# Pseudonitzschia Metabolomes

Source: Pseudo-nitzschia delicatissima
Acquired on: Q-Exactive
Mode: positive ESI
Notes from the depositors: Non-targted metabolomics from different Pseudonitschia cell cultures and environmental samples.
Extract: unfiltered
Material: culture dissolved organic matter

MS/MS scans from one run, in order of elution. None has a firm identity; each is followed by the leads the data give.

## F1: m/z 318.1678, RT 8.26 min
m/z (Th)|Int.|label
91.055|3|C7H7+
93.070|2|C7H9+
107.085|3|C8H11+
109.065|3|C7H9O+
126.100|2|
190.164|3|
226.217|3|
258.146|44|C14H21NNaO2+
262.105|3|C12H17NNaO4+
277.144|4|C16H21O4+
277.177|5|
318.169|100|precursor
Annotation: Likely formula C16H25NO4 ([M+Na]+, ion C16H25NNaO4+).

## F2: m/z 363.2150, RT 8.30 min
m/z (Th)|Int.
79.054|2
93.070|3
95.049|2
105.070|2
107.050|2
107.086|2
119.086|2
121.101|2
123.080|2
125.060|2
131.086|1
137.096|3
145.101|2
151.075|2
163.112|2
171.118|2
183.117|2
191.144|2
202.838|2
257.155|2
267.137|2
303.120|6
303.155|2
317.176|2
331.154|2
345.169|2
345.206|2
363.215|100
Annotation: Small ions: 171.118 C13H15+, 163.112 C11H15O+, 145.101 C11H13+, 137.096 C9H13O+, 131.086 C10H11+, 125.060 C7H9O2+, 121.101 C9H13+, 119.086 C9H11+, 107.086 C8H11+, 107.050 C7H7O+, 105.070 C8H9+, 93.070 C7H9+, 79.054 C6H7+.

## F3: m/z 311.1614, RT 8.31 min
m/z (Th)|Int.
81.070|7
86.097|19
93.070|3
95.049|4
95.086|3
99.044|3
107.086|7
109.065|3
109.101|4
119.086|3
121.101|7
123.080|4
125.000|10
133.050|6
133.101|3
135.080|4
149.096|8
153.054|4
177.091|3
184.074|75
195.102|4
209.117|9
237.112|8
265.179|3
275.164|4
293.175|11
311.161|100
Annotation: Small ions: 149.096 C10H13O+, 123.080 C8H11O+, 121.101 C9H13+, 109.101 C8H13+, 107.086 C8H11+, 95.049 C6H7O+, 86.097 C5H12N+, 81.070 C6H9+.

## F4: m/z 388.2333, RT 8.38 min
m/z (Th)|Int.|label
87.044|38|C4H7O2+
89.060|14|C4H9O2+
91.054|100|C7H7+
131.070|77|C6H11O3+
133.086|6|C6H13O3+
175.096|11|C8H15O4+
193.107|5|C8H17O5+
Annotation: Tentatively COC(=O)CCOCCOCCOCCOCCOCc1ccccc1 or a related isomer (C19H30O7, [M+NH4]+). Class: Benzene and substituted derivatives.
Ranked candidates for C19H30O7 [M+NH4]+: 0.37 COC(=O)CCOCCOCCOCCOCCOCc1ccccc1 | 0.03 O=C(O)CCCOCCOCCOCCOCCOCc1ccccc1 (in silico) | 0.60 something else

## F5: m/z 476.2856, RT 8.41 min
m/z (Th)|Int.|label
87.044|88|C4H7O2+
89.060|11|C4H9O2+
91.054|89|C7H7+
131.070|100|C6H11O3+
133.086|7|C6H13O3+
175.096|24|C8H15O4+
476.283|8|precursor
Annotation: Best ion formula, uncertain: C23H42NO9+. The call may need more than this one scan.

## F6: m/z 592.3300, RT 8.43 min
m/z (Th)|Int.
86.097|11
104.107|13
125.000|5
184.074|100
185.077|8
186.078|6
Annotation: Small ions: 104.107 C5H14NO+, 86.097 C5H12N+.

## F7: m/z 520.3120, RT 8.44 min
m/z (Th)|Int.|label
87.044|100|C4H7O2+
89.060|15|C4H9O2+
91.054|81|C7H7+
104.107|4|C5H14NO+
131.070|94|C6H11O3+
133.086|12|C6H13O3+
140.068|9|
175.097|18|C8H15O4+
184.074|28|C9H12O4+•
221.154|24|C14H21O2+
379.248|11|C22H35O5+
477.223|8|
Annotation: Best ion formula, uncertain: C25H46NO10+.

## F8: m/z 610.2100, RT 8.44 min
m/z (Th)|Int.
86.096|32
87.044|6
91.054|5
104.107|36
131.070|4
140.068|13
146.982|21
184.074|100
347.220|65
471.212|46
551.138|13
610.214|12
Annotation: Losses from the precursor: C3H9N to 551.138. Small ions: 104.107 C5H14NO+, 91.054 C7H7+, 87.044 C4H7O2+, 86.096 C5H12N+. Often a marker: 104.107 (choline); isomers are possible.

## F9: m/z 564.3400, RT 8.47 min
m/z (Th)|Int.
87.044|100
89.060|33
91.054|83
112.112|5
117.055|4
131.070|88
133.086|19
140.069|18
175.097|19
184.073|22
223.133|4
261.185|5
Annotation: Small ions: 133.086 C6H13O3+, 131.070 C6H11O3+, 112.112 C7H14N+, 91.054 C7H7+, 89.060 C4H9O2+, 87.044 C4H7O2+. Often a marker: 133.086 (polyethylene glycol unit), 91.054 (benzyl or tropylium), 89.060 (polyethylene glycol unit); isomers are possible. Formula candidates: C27H50NO11+ 0.13.

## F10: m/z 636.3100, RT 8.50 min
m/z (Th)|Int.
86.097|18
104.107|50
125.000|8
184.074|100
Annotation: Small ions: 104.107 C5H14NO+, 86.097 C5H12N+. Often a marker: 104.107 (choline); isomers are possible.

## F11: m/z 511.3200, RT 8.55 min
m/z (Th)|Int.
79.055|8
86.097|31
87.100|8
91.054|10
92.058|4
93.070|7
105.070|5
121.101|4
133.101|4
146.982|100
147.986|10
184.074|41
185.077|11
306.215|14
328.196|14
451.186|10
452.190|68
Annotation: Ion formula C24H49NO8P+; adduct and structure open. The selected precursor is its M+1 isotope peak.

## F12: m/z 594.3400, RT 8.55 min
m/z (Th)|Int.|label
86.097|11|C5H12N+
104.107|10|C5H14NO+
140.068|10|
184.074|100|C5H15NO4P+
Annotation: Best ion formula, uncertain: C28H53NO10P+.

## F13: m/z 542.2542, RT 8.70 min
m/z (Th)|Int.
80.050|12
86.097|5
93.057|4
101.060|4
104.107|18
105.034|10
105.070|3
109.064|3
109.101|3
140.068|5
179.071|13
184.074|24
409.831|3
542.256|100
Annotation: Formula candidates: C33H36NO6+ 0.67. Under C33H36NO6+: peaks explained: 179.071 C10H11O3+, 109.101 C8H13+, 109.064 C7H9O+, 105.070 C8H9+, 105.034 C7H5O+, 104.107 C5H14NO+, 101.060 C5H9O2+, 86.097 C5H12N+, 80.050 C5H6N+.

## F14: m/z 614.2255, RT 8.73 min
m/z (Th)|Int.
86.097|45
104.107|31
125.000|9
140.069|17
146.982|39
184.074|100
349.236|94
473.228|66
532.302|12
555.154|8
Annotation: Small ions: 104.107 C5H14NO+, 86.097 C5H12N+. Often a marker: 104.107 (choline); isomers are possible. Formula candidates: C26H43NNaO10P2+ 0.08.

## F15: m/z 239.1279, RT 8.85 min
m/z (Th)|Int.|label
81.070|19|C6H9+
95.085|24|C7H11+
107.086|23|C8H11+
109.101|20|C8H13+
119.086|22|C9H11+
121.101|31|C9H13+
123.080|34|C8H11O+
133.101|31|C10H13+
135.117|22|C10H15+
137.060|19|C8H9O2+
137.096|14|C9H13O+
147.117|27|C11H15+
151.112|14|C10H15O+
153.055|23|C8H9O3+
161.096|15|C11H13O+
161.133|26|C12H17+
163.112|19|C11H15O+
165.055|24|C9H9O3+
165.091|16|C10H13O2+
175.148|17|
179.107|34|C11H15O2+
179.143|14|
183.065|18|C9H11O4+
193.123|23|C12H17O2+
203.144|21|
221.118|100|C13H17O3+
221.153|34|
239.127|71|precursor
Annotation: Likely formula C13H18O4 ([M+H]+, ion C13H19O4+).
